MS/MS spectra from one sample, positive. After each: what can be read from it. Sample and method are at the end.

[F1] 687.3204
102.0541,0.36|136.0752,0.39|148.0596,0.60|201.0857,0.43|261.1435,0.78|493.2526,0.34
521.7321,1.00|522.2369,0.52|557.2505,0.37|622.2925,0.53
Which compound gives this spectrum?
Small ions: 136.0752 C8H10NO+, 102.0541 C4H8NO2+. It comes off at 3.0 min.

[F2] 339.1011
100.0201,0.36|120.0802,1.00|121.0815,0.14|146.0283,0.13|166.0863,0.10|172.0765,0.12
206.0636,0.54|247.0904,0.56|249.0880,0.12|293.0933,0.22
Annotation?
Small ions: 166.0863 C9H12NO2+, 120.0802 C8H10N+. It comes off at 3.4 min.

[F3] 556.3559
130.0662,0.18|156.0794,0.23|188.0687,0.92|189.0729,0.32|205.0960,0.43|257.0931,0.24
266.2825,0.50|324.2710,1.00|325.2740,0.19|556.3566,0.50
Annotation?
Small ions: 156.0794 C11H10N+. It comes off at 8.5 min.

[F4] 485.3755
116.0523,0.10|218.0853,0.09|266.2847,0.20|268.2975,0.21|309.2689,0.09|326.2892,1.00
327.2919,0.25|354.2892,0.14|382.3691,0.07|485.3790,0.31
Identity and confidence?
Ion formula C27H53N2O3S+; adduct and structure open. This scan alone may not settle the call. It comes off at 9.3 min.

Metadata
Organism or sample type: Mus musculus
Acquired on: impact
Extract: methanol-water (1:1)
Material: caecum tissue
Health: healthy
Method: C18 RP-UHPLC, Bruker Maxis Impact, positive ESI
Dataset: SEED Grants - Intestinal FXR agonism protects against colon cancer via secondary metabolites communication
